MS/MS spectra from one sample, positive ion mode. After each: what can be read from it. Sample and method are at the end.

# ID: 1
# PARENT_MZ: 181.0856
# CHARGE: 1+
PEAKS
> 79.0554: 6.9
> 81.0710: 6.8
> 93.0700: 11.3 C7H9+ (C3H4O3 lost)
> 95.0492: 20.2 C6H7O+ (C4H6O2 lost)
> 95.0856: 6.3 C7H11+ (C3H2O3 lost)
> 107.0856: 15.3 C8H11+ (C2H2O3 lost)
> 120.0444: 5.5
> 121.0655: 7.6 C8H9O+ (C2H4O2 lost)
> 121.1013: 16.0
> 125.0599: 5.7 C7H9O2+ (C3H4O lost)
> 135.0809: 13.4 C9H11O+ (CH2O2 lost)
> 135.0921: 10.7
> 135.1169: 7.7
> 137.0600: 7.8 C8H9O2+ (C2H4O lost)
> 137.1073: 11.5
> 139.0391: 21.9 C7H7O3+ (C3H6 lost)
> 151.0728: 64.2
> 163.0750: 38.3 C10H11O2+ (H2O lost)
> 163.1114: 9.6
> 163.1230: 12.7
> 164.0694: 8.3
> 181.0853: 100.0 precursor
//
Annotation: C10H13O3+; most likely C10H12O3 as [M+H]+. No structure assigned. RT = 175 s

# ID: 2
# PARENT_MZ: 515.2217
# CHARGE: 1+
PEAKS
> 72.0809: 14.9 C4H10N+
> 83.0493: 1.5 C5H7O+
> 100.0757: 3.6 C5H10NO+
> 111.0441: 6.0 C6H7O2+
> 140.0688: 1.9 C5H11NNaO2+
> 168.0632: 8.4 C6H11NNaO3+
> 193.0477: 1.7 C8H10NaO4+
> 217.0706: 1.7 C9H13O6+
> 253.0683: 6.7 C10H14NaO6+
> 271.0757: 3.0 C19H11O2+
> 310.1262: 6.8 C13H21NNaO6+
> 338.1211: 4.1 C14H21NNaO7+
> 356.1314: 1.5 C14H23NNaO8+
> 370.1472: 31.6 C15H25NNaO8+
> 371.1510: 2.8
> 398.1419: 17.2 C16H25NNaO9+
> 399.1462: 1.7
> 416.1528: 3.1 C16H27NNaO10+ (C5H9NO lost)
> 455.1996: 9.4 C19H32N2NaO9+ (C2H4O2 lost)
> 456.2041: 1.4
> 474.1448: 2.5
> 515.2211: 100.0 precursor
//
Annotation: Best ion formula, uncertain: C21H36N2NaO11+. RT = 176 s

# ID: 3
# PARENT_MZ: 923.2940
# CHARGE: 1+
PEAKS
> 271.0963: 5.8 C16H15O4+
> 293.0784: 38.4 C16H14NaO4+
> 294.0822: 3.3
> 311.0892: 3.2
> 455.1310: 3.4
> 473.1418: 100.0 C22H26NaO10+
> 474.1449: 11.2
//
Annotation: Best ion formula, uncertain: C44H52NaO20+. RT = 176 s

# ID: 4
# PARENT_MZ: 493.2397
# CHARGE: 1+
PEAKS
> 55.0546: 7.6 C4H7+
> 72.0809: 100.0 C4H10N+
> 100.0757: 25.9 C5H10NO+
> 111.0441: 8.9 C6H7O2+
> 128.0707: 9.7 C6H10NO2+
> 153.0547: 3.7
> 231.0864: 3.2
> 358.1495: 4.3 C16H24NO8+
> 493.2395: 14.3 precursor
//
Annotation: Best ion formula, uncertain: C21H37N2O11+. This ion alone may not settle the call. RT = 177 s

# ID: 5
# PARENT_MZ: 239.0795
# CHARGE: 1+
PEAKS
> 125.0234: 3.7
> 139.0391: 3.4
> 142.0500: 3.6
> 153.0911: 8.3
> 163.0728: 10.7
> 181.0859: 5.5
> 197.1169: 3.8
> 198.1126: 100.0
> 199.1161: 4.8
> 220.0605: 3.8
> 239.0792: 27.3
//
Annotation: Ion formula C12H12N2NaO2+; adduct and structure open. This ion alone may not settle the call. Some main peaks are unassigned, so the spectrum may be mixed. RT = 180 s

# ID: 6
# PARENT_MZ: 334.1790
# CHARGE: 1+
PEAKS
> 81.0699: 5.9 C6H9+
> 83.0491: 3.3
> 95.0492: 4.3 C6H7O+
> 109.0648: 4.2 C7H9O+
> 115.0390: 3.1
> 120.0575: 100.0 C5H11ClN+
> 121.0651: 18.0 C8H9O+
> 123.1168: 18.6 C9H15+
> 133.0648: 3.4
> 146.0732: 3.0
> 151.0752: 4.3 C9H11O2+
> 190.1226: 3.4
> 225.0210: 3.1
> 270.0421: 8.9
> 288.0530: 11.0
> 290.0745: 3.6
> 293.0583: 15.2
> 294.0399: 6.7
> 311.0689: 3.9
> 334.1773: 26.0 precursor
//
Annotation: C16H29ClNO4+; most likely C16H28ClNO4 as [M+H]+. No structure assigned. RT = 183 s.
Possible structures for C16H28ClNO4 [M+H]+ (probability): CC1(C)CC(OC(=O)CCCC(=O)O)CC(C)(C)N1CCCl (in silico): 0.14 | something else: 0.86

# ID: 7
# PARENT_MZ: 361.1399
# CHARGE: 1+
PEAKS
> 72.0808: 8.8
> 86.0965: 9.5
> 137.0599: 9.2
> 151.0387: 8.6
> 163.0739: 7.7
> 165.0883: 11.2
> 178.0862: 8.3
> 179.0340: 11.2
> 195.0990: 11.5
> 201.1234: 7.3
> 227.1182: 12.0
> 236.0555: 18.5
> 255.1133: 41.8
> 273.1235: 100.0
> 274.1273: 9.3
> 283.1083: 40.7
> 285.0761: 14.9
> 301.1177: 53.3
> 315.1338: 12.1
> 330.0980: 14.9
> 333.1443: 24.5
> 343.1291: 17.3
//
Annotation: Neutral losses: H2O to 343.1291, CO to 333.1443, CH5N to 330.0980, C2H4O2 to 301.1177. Candidate ion formulas, none certain: C18H21N2O6+, score 0.85. Top candidate: [M+H]+ of C18H20N2O6. If C18H21N2O6+: fragment formulas: 343.1291 C18H19N2O5+, 333.1443 C17H21N2O5+, 330.0980 C17H16NO6+, 315.1338 C17H19N2O4+, 301.1177 C16H17N2O4+, 285.0761 C16H13O5+, 283.1083 C16H15N2O3+, 273.1235 C15H17N2O3+, 255.1133 C15H15N2O2+, 236.0555 C11H10NO5+, 227.1182 C14H15N2O+, 179.0340 C9H7O4+, 178.0862 C10H12NO2+, 151.0387 C8H7O3+, 137.0599 C8H9O2+, 86.0965 C5H12N+, 72.0808 C4H10N+. RT = 184 s

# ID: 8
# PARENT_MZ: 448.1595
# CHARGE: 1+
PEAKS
> 109.0285: 3.3
> 130.0500: 6.8 C5H8NO3+
> 137.0598: 69.2 C8H9O2+
> 138.0632: 4.2
> 147.0764: 11.5
> 151.0390: 22.0 C8H7O3+
> 165.0546: 10.9 C9H9O3+
> 175.0756: 4.3 C11H11O2+
> 227.1068: 7.0 C15H15O2+
> 232.0604: 7.2 C12H10NO4+
> 255.1017: 19.4 C16H15O3+
> 264.0536: 3.9
> 282.0649: 10.3
> 283.0966: 100.0 C17H15O4+
> 284.0999: 12.6
> 301.0707: 10.1 C16H13O6+
> 301.1064: 72.0 C17H17O5+
> 302.1099: 9.1
> 389.1651: 3.2
//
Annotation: Best ion formula, uncertain: C22H26NO9+. RT = 188 s

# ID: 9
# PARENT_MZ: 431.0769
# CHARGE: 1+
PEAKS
> 60.0810: 2.2
> 144.9931: 3.4 C3H6NaO3S+
> 151.0390: 4.2 C8H7O3+
> 170.1177: 1.5
> 182.1178: 1.2
> 203.0342: 2.9
> 214.1073: 4.4
> 221.0446: 2.8
> 241.0858: 2.3 C15H13O3+
> 255.0651: 3.9 C15H11O4+
> 257.0808: 4.7 C15H13O4+
> 259.0963: 4.1 C15H15O4+
> 269.0808: 2.1 C16H13O4+
> 285.0756: 16.5 C16H13O5+
> 286.0794: 3.8
> 287.0914: 12.5 C16H15O5+
> 288.0954: 1.6
> 309.0733: 14.7 C16H14NaO5+
> 310.0761: 1.7
> 385.0710: 7.4 C18H18NaO6S+ (CH2O2 lost)
> 412.2850: 3.2
> 431.0769: 100.0 precursor
//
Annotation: Best ion formula, uncertain: C19H20NaO8S+. This ion alone may not settle the call. RT = 190 s

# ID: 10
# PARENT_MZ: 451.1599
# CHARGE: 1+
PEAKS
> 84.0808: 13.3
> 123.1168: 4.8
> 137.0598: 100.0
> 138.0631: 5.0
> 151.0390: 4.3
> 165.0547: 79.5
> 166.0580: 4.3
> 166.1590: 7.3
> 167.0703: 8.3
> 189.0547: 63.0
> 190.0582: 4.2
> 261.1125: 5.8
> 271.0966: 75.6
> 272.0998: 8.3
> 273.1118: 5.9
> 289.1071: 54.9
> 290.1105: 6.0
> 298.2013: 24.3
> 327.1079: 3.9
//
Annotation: Neutral losses: C6H10O5 to 289.1071, C6H12O6 to 271.0966. Low-mass fragments fit 166.1590 C11H20N+, 137.0598 C8H9O2+, 84.0808 C5H10N+. RT = 197 s

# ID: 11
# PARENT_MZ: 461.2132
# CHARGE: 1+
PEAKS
> 55.0547: 3.1
> 72.0809: 27.6 C4H10N+
> 83.0492: 6.3 C5H7O+
> 100.0758: 100.0 C5H10NO+
> 102.0915: 43.1 C5H12NO+
> 111.0442: 67.4 C6H7O2+
> 123.1169: 7.8 C9H15+
> 128.0707: 28.2 C6H10NO2+
> 130.0500: 8.1 C5H8NO3+
> 136.0619: 4.7
> 137.0599: 35.6 C8H9O2+
> 147.0765: 19.3 C5H11N2O3+
> 153.0547: 9.5 C8H9O3+
> 163.0753: 12.0 C10H11O2+
> 165.0548: 25.9 C9H9O3+
> 246.1339: 3.4
> 287.1284: 3.2
> 297.1122: 53.7 C18H17O4+
> 298.1154: 5.7
> 315.1229: 55.2 C18H19O5+
> 316.1381: 9.3
> 443.2032: 6.8 C20H31N2O9+ (H2O lost)
//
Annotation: C20H33N2O10+; most likely C20H32N2O10 as [M+H]+. No structure assigned. Likely class: Carboxylic acids and derivatives. A better scan would help confirm this. RT = 201 s

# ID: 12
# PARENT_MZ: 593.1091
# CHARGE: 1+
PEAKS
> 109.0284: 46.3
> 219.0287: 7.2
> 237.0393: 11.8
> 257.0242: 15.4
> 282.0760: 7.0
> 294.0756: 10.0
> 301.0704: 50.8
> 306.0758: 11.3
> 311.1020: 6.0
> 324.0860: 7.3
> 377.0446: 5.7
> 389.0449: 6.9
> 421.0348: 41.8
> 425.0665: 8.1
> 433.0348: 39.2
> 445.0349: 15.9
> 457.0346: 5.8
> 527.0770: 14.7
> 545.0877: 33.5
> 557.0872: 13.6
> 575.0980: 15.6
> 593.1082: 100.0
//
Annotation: Neutral losses: H2O to 575.0980, 2 H2O to 557.0872. Low-mass fragments fit 109.0284 C6H5O2+. Candidate ion formulas, none certain: C21H25N2O18+, score 0.24. RT = 209 s

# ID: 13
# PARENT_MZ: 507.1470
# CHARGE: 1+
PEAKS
> 72.0808: 3.4
> 184.0969: 13.0
> 205.0683: 100.0 C6H14NaO6+
> 206.0717: 3.6
> 267.1702: 4.6
> 268.1737: 7.6
> 295.0573: 5.0 C15H12NaO5+
> 295.1656: 4.2
> 296.1684: 7.8
> 325.0681: 10.8 C16H14NaO6+
> 343.0786: 5.6 C16H16NaO7+
> 507.1469: 79.5 precursor
//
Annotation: C22H28NaO12+; most likely C22H28O12 as [M+Na]+. No structure assigned. RT = 211 s

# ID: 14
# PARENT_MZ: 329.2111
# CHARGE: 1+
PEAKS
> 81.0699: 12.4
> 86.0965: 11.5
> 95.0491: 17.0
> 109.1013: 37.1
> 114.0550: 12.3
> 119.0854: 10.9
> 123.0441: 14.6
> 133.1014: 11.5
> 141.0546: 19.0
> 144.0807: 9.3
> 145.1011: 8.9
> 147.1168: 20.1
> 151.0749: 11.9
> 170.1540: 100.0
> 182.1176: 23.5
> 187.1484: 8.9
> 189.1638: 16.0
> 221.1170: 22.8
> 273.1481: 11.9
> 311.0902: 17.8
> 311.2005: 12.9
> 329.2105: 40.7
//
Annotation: Neutral losses: H2O to 311.2005, C4H8 to 273.1481. Low-mass fragments fit 170.1540 C10H20NO+, 147.1168 C11H15+, 145.1011 C11H13+, 141.0546 C7H9O3+, 133.1014 C10H13+, 123.0441 C7H7O2+, 119.0854 C9H11+, 114.0550 C5H8NO2+, 109.1013 C8H13+, 95.0491 C6H7O+, 86.0965 C5H12N+, 81.0699 C6H9+. RT = 212 s

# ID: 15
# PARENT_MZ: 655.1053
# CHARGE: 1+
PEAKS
> 273.0758: 14.4 C15H13O5+
> 274.0789: 3.3
> 295.0574: 11.5 C15H12NaO5+
> 317.0656: 3.7
> 339.0472: 100.0 C16H12NaO7+
> 340.0506: 9.9
> 347.0433: 3.8
//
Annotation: Best ion formula, uncertain: C32H24NaO14+. RT = 216 s

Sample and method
Species: Alternaria
Mass spectrometer: Q Exactive
Run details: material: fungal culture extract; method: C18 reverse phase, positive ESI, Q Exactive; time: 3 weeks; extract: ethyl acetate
Data set: Chemical and Genetic Fungal Diversity
Accession: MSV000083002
